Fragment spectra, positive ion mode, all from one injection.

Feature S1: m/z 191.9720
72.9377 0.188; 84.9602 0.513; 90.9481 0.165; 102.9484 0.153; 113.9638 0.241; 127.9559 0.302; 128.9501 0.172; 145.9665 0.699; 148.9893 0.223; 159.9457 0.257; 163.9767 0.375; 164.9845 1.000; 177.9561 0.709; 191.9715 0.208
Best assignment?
Likely inorganic or metal-containing ion. Confidence 0.80. Retention 18.2 min.

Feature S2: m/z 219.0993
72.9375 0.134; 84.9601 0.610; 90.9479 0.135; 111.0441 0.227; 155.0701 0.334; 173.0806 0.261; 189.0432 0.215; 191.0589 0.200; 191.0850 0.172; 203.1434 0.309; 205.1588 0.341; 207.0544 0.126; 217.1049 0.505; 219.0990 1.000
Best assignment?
Ion C11H16NaO3+, likely [M+Na]+ of C11H16O3; structure open. Retention 18.2 min.

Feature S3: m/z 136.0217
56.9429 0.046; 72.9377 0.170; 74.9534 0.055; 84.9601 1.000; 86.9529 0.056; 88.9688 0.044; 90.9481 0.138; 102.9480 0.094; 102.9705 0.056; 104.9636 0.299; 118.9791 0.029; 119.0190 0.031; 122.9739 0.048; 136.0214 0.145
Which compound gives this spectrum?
Likely inorganic or metal-containing ion. Confidence 0.80. Retention 18.1 min.

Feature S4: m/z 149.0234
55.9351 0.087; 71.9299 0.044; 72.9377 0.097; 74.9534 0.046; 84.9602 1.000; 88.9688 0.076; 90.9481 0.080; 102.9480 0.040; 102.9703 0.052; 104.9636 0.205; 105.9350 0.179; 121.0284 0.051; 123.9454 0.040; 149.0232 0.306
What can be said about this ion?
Likely inorganic or metal-containing ion. Confidence 0.80. Retention 18.2 min.

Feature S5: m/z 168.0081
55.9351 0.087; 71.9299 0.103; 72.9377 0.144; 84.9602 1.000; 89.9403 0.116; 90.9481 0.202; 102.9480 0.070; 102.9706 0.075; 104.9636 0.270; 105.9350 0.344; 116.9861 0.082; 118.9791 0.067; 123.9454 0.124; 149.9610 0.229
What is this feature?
Likely inorganic or metal-containing ion. Confidence 0.80. Retention 18.1 min.

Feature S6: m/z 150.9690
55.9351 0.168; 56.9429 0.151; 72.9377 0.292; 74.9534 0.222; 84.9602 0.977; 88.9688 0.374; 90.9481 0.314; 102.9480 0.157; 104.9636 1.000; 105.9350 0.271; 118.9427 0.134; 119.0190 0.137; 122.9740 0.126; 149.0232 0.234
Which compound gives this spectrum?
Likely inorganic or metal-containing ion. Confidence 0.80. Retention 18.2 min.

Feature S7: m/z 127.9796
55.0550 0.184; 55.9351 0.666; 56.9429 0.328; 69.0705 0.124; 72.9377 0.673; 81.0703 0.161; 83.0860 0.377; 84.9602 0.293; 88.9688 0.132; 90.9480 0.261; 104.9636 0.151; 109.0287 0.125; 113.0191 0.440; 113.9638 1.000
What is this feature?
Probably not a sample metabolite as such: iron adduct ion, FeC3H6NO+. Confidence 0.97. Retention 18.2 min.

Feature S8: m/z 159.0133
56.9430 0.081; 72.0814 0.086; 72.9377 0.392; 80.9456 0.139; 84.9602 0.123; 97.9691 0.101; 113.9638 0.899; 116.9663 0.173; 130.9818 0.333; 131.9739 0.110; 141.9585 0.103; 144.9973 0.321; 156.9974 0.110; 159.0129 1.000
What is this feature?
Likely inorganic or metal-containing ion. Confidence 0.80. Retention 18.2 min.

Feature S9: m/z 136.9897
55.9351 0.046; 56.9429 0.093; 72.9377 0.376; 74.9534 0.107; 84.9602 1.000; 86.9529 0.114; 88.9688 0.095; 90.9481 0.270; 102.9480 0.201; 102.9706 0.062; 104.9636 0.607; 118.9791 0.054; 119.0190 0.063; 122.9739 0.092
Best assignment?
Likely inorganic or metal-containing ion. Confidence 0.80. Retention 18.2 min.

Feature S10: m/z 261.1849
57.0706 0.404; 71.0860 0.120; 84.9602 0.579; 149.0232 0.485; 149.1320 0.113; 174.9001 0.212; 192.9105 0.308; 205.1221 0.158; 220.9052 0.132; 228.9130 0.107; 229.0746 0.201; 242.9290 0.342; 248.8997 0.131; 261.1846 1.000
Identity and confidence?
Tentative composition C17H25O2+. This spectrum alone may not be enough to confirm it. Retention 18.1 min.

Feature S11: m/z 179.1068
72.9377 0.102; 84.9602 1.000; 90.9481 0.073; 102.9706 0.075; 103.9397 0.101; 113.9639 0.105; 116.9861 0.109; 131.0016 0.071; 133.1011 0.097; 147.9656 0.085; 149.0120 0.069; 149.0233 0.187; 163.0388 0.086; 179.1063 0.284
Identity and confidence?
Ion C11H15O2+, likely [M+H]+ of C11H14O2; structure open. Some main peaks are unassigned, so the spectrum may be mixed. Retention 18.2 min.

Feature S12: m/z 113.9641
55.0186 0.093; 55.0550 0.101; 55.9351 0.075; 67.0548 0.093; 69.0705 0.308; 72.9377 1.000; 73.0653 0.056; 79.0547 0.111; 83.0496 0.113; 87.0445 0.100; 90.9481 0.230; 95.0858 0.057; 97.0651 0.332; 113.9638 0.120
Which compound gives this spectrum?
Probably not a sample metabolite as such: iron adduct ion, FeC2H4NO+. Confidence 0.95. Retention 18.2 min.

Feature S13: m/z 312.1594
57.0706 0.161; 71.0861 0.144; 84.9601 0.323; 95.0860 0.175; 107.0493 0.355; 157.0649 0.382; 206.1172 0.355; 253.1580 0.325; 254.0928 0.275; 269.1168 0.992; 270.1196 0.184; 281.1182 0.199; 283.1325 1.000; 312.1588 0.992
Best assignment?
Ion C19H22NO3+, likely [M+H]+ of C19H21NO3; structure open. Confidence 0.74. Retention 18.2 min.
Annotated peaks: 57.0706 C4H9+; 71.0861 C5H11+; 95.0860 C7H11+; 107.0493 C7H7O+; 157.0649 C11H9O+; 206.1172 C12H16NO2+; 253.1580 C18H21O+ (loss of CHNO2); 269.1168 C17H17O3+ (loss of C2H5N); 281.1182 C18H17O3+ (loss of CH5N); 283.1325 C18H19O3+ (loss of CH3N); 312.1588 C19H22NO3+ (precursor)
Chance of each structure for C19H21NO3 [M+H]+: Pronuciferine, COc1cc2c3c(c1OC)C1(C=CC(=O)C=C1)CC3N(C)CC2: 12%; other: 88%

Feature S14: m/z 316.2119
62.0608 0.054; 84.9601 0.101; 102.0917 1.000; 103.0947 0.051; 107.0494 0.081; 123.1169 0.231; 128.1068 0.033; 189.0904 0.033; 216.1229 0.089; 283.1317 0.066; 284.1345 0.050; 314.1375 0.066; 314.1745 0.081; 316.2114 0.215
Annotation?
Ion C16H30NO5+, likely [M+H]+ of C16H29NO5; structure open. Confidence 0.87. Retention 18.2 min.
Annotated peaks: 62.0608 C2H8NO+; 102.0917 C5H12NO+; 107.0494 C7H7O+; 123.1169 C9H15+; 216.1229 C10H18NO4+; 316.2114 C16H30NO5+ (precursor)
Chance of each structure for C16H29NO5 [M+H]+: COC(=O)CCC(=O)OCCN1C(C)(C)CC(O)CC1(C)C: 44%; other: 56%

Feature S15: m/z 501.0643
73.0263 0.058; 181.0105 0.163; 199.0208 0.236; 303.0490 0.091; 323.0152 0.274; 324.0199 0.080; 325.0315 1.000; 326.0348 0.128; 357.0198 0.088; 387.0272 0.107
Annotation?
[M+Na]+ of C21H18O13; probably Quercetin-3-O-glucuronide, O=C(O)C1OC(Oc2c(-c3ccc(O)c(O)c3)oc3cc(O)cc(O)c3c2=O)C(O)C(O)C1O or a near isomer. Confidence 0.73. Retention 18.2 min.
Annotated peaks: 181.0105 C6H6NaO5+; 199.0208 C6H8NaO6+; 325.0315 C15H10NaO7+

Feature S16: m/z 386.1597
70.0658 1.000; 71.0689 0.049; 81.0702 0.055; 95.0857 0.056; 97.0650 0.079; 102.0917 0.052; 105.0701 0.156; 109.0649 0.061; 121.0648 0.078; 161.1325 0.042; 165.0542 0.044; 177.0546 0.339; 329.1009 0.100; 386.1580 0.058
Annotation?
By mass alone: 121.0648 C8H9O+, 109.0649 C7H9O+, 105.0701 C8H9+, 102.0917 C5H12NO+, 97.0650 C6H9O+, 95.0857 C7H11+, 81.0702 C6H9+. Formula: undetermined. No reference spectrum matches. Retention 18.2 min.

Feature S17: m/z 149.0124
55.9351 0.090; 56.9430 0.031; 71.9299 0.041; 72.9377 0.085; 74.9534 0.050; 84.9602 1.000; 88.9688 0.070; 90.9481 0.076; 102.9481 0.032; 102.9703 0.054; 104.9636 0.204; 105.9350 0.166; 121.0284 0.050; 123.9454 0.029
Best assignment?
Likely inorganic or metal-containing ion. Confidence 0.80. Retention 18.1 min.

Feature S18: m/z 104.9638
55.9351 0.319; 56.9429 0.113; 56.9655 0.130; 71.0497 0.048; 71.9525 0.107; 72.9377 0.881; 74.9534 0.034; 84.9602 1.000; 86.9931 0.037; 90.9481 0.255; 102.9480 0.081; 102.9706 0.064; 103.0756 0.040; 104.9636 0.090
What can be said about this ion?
Likely inorganic or metal-containing ion. Confidence 0.80. Retention 18.1 min.

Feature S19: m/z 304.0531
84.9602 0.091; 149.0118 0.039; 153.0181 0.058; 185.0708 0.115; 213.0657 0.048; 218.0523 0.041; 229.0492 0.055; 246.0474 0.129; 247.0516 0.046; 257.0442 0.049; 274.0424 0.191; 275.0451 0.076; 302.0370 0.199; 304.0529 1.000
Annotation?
Precursor loses CH2O to 274.0424, C3H2O3 to 218.0523. By mass alone: 153.0181 C7H5O4+. Formula: undetermined. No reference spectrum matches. Retention 18.2 min.

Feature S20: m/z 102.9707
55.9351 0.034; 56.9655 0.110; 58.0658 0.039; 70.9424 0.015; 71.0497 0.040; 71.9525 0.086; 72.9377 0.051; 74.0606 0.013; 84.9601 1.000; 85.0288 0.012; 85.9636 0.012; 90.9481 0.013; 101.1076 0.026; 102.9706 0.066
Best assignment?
Likely inorganic or metal-containing ion. Confidence 0.80. Retention 18.1 min.

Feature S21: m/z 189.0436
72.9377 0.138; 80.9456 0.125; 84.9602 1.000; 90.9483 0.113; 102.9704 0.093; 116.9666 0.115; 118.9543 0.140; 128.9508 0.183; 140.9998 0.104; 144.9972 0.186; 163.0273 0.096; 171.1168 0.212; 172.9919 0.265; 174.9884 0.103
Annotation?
Formula: undetermined. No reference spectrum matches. Retention 18.2 min.

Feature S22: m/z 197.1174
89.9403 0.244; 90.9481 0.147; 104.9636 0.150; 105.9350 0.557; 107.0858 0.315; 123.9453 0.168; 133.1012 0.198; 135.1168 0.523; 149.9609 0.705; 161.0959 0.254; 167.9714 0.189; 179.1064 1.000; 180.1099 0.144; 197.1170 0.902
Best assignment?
Tentatively Loliolide, CC1(C)CC(O)CC2(C)OC(=O)C=C12 (C11H16O3, [M+H]+). Retention 18.2 min.

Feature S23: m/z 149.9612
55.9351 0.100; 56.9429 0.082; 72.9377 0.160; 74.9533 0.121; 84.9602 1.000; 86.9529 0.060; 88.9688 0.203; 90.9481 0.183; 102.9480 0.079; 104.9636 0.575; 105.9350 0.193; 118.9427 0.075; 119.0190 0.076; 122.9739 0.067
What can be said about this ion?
Likely inorganic or metal-containing ion. Confidence 0.80. Retention 18.2 min.

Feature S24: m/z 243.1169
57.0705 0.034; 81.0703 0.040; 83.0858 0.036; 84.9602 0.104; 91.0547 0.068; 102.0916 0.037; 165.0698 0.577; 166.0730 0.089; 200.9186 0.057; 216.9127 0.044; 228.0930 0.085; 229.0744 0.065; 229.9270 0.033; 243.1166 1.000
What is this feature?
Tentatively Triphenylmethanol, OC(c1ccccc1)(c1ccccc1)c1ccccc1 (C19H16O, [M+H-H2O]+). Confidence 0.56. Retention 18.2 min.
Annotated peaks: 91.0547 C7H7+; 165.0698 C13H9+ (loss of C6H6); 228.0930 C18H12+•; 243.1166 C19H15+ (precursor)
Chance of each structure: Triphenylmethanol, OC(c1ccccc1)(c1ccccc1)c1ccccc1 as [M+H-H2O]+: 56%; 9-phenyl-9H-fluorene, c1ccc(C2c3ccccc3-c3ccccc32)cc1 as [M+H]+: 3%; other: 41%

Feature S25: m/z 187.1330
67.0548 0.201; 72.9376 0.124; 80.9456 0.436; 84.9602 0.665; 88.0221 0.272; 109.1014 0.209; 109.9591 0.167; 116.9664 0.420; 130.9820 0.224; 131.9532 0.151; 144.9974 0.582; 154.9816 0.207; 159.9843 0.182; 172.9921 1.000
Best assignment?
Tentative composition C10H19O3+. This spectrum alone may not be enough to confirm it. Some main peaks are unassigned, so the spectrum may be mixed. Retention 18.1 min.

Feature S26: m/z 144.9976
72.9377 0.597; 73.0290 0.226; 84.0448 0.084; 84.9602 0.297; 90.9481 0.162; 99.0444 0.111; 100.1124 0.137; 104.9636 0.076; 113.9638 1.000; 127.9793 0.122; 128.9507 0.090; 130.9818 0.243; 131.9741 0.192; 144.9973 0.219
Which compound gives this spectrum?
Likely inorganic or metal-containing ion. Confidence 0.80. Retention 18.2 min.

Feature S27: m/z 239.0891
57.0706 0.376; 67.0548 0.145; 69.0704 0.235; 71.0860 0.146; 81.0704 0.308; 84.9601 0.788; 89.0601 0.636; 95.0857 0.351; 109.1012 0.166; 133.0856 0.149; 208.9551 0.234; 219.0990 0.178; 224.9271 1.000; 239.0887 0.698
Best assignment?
Tentative composition C10H16NaO5+. This spectrum alone may not be enough to confirm it. Confidence 0.62. Retention 18.2 min.
Annotated peaks: 57.0706 C4H9+; 67.0548 C5H7+; 69.0704 C5H9+; 71.0860 C5H11+; 81.0704 C6H9+; 89.0601 C4H9O2+; 95.0857 C7H11+; 109.1012 C8H13+; 133.0856 C6H13O3+; 239.0887 C10H16NaO5+ (precursor)

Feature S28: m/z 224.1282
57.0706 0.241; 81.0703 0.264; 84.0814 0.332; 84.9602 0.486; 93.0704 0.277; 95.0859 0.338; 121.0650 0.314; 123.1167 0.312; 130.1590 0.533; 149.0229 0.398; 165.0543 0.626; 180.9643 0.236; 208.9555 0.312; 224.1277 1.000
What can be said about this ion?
Tentative composition C12H18NO3+. Confidence 0.61. Retention 18.2 min.
Annotated peaks: 57.0706 C4H9+; 81.0703 C6H9+; 84.0814 C5H10N+; 93.0704 C7H9+; 95.0859 C7H11+; 121.0650 C8H9O+; 123.1167 C9H15+; 165.0543 C9H9O3+ (loss of C3H9N); 224.1277 C12H18NO3+ (precursor)

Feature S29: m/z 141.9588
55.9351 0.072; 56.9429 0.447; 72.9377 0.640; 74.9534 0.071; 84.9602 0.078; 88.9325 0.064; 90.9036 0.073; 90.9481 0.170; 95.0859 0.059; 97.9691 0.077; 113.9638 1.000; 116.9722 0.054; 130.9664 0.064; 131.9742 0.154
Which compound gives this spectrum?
Likely inorganic or metal-containing ion. Confidence 0.80. Retention 18.1 min.

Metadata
Organism: Nelumbo nucifera
Acquired on: Q Exactive
Study design: Lotus leaf (Nelumbinis Folium) was analysed by LC-MS/MS for a GNPS molecular networking workshop.
Run details: material: leaf; method: Q Exactive
Data set: Workshop molecular network
